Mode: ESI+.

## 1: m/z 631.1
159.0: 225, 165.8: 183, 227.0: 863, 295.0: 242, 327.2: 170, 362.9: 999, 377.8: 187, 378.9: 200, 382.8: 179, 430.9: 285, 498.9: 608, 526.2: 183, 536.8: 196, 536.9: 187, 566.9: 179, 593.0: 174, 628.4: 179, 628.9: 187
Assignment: Reads as inorganic or metal-containing ion. Confidence 0.65. Elutes at 723 s.

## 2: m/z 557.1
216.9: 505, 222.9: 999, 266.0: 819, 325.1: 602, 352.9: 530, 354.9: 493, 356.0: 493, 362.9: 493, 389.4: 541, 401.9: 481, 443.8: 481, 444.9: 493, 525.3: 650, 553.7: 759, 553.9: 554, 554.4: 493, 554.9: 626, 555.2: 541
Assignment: Reads as inorganic or metal-containing ion. Confidence 0.65. Elutes at 739 s.

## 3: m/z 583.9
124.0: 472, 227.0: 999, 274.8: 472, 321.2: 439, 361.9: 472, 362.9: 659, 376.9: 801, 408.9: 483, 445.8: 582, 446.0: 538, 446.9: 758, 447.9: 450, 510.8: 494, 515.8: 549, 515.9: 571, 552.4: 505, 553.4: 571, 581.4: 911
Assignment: Reads as inorganic or metal-containing ion. Confidence 0.65. Elutes at 727 s.

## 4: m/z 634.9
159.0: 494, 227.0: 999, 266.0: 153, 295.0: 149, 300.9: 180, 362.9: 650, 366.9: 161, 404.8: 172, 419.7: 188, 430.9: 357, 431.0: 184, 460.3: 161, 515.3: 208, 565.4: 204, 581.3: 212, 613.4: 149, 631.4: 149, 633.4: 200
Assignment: Reads as inorganic or metal-containing ion. Confidence 0.65. Elutes at 750 s.

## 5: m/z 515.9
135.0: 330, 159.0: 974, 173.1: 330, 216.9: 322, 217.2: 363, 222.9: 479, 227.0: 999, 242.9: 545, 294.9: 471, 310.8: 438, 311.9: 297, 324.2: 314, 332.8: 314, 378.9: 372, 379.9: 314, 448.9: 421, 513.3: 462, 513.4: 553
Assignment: Reads as inorganic or metal-containing ion. Confidence 0.65. Elutes at 706 s.

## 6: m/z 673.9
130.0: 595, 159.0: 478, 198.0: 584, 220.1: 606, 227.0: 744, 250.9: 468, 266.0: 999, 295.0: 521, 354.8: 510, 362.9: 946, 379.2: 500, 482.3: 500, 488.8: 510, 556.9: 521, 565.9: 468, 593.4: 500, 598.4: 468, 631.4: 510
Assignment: Reads as inorganic or metal-containing ion. Confidence 0.65. Elutes at 730 s.

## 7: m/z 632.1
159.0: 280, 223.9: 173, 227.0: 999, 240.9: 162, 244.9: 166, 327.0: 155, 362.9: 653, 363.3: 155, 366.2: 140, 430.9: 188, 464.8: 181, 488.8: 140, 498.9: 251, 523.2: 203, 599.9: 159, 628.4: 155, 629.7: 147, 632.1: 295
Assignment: Reads as inorganic or metal-containing ion. Confidence 0.65. Elutes at 732 s.

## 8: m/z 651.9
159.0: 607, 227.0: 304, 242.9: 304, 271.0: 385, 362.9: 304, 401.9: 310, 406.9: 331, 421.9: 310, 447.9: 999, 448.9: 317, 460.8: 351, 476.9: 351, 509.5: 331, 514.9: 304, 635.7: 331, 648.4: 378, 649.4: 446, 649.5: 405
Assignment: Reads as inorganic or metal-containing ion. Confidence 0.65. Elutes at 740 s.

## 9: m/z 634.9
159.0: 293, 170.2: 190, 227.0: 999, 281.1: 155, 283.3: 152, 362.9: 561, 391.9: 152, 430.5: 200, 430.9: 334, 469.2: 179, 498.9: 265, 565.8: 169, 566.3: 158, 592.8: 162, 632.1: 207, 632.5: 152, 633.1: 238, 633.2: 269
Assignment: Reads as inorganic or metal-containing ion. Confidence 0.65. Elutes at 716 s.

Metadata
Species named by the depositors: Montastraea annularis
Mass spectrometer: maXis
Method: maXis
Dataset: M annularis microbial community isolates
